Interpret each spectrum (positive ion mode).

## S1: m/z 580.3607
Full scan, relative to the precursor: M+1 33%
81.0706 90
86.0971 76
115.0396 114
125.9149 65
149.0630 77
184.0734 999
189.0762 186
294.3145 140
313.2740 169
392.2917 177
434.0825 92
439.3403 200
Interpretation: The ion is C28H55NO9P+. Likely class: Glycerophospholipids. This scan alone may not settle the call. RT = 1.6 min Energy setting: 30.

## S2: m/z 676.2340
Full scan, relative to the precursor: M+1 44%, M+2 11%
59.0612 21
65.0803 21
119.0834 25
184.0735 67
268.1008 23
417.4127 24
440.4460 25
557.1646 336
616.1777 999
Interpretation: Candidate ion formulas, none certain: C31H38N3O14+ (78% of fragment height). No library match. RT = 1.6 min Energy setting: 30.

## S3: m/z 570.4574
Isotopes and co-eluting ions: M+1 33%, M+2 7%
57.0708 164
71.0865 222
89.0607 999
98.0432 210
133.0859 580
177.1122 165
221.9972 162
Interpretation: Tentatively CCCCCCCCCCCCCOCCOCCOCCOCCOCCOCCOCCOCCO or a related isomer (C29H60O9, [M+NH4]+). Likely class: Organooxygen compounds. RT = 1.6 min Energy setting: 30.
Structure candidates for C29H60O9 [M+NH4]+, most likely first: CCCCCCCCCCCCCOCCOCCOCCOCCOCCOCCOCCOCCO: 33%; CC(C)CCCCCCCCCCOCCOCCOCCOCCOCCOCCOCCOCCO: 5%; CCCCCCCCCCCC(C)OCCOCCOCCOCCOCCOCCOCCOCCO: 4%; other: 58%

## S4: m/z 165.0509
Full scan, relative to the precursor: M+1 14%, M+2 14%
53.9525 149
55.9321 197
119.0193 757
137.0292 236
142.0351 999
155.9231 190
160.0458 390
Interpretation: Reads as magnesium adduct ion (MgC6H9N2O2+). RT = 1.6 min Energy setting: 30.

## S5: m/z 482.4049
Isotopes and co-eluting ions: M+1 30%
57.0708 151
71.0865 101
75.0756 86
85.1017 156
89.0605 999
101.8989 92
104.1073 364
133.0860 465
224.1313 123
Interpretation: Tentative composition C25H56NO7+. RT = 1.6 min Energy setting: 30.

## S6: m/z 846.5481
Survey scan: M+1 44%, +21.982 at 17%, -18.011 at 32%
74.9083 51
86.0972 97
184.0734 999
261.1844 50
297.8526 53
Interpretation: Ion C44H81NO12P+, likely [M+H]+ of C44H80NO12P; structure open. RT = 1.7 min Energy setting: 30.
Structure candidates for C44H80NO12P [M+H]+, most likely first: CCCCCCC=CCCCCCCCC(=O)OC(COC(=O)CCCCC(=O)CC1C(O)CC(O)C1C=CC(O)CCCCC)COP(=O)([O-])OCC[N+](C)(C)C: 12%; CCCCCCC=CCCCCCCCC(=O)OCC(COP(=O)([O-])OCC[N+](C)(C)C)OC(=O)CCCCC(=O)CC1C(O)CC(O)C1C=CC(O)CCCCC: 5%; CCCCCCCCCCCCCCCC(=O)OCC(COP(=O)([O-])OCC[N+](C)(C)C)OC(=O)CCCC=CCC1C2CC(OO2)C1C=CC(CCCCC)OO: 5%; CCC=CCC(O)C=CC1OC(O)CC(O)C1CC=CCCCC(=O)OC(COC(=O)CCCCCCCCCCCCCCC)COP(=O)([O-])OCC[N+](C)(C)C: 4%; other: 74%

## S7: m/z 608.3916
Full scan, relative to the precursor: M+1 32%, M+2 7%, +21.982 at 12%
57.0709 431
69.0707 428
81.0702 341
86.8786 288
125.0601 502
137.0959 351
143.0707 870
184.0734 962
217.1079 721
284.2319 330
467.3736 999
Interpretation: Precursor loses C2H8NO4P to 467.3736. Tentative composition C30H59NO9P+. RT = 1.7 min Energy setting: 30.

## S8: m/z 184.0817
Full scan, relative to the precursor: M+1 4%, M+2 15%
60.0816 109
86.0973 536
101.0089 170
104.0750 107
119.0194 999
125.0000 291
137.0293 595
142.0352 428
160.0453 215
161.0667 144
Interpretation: Precursor loses C3H6 to 142.0352. By mass alone: 86.0973 C5H12N+, 60.0816 C3H10N+. No formula scored well. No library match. RT = 1.7 min Energy setting: 30.

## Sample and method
Species: Homo sapiens
Instrument: Thermo Q Exactive Orbitrap
Sample metadata: extract: methanol; clinical group: MSUD after liver transplant; method: reversed-phase C18, positive mode; material: whole blood; disease state: Pool of MSUD with transplant; sample source: Whole blood
Study: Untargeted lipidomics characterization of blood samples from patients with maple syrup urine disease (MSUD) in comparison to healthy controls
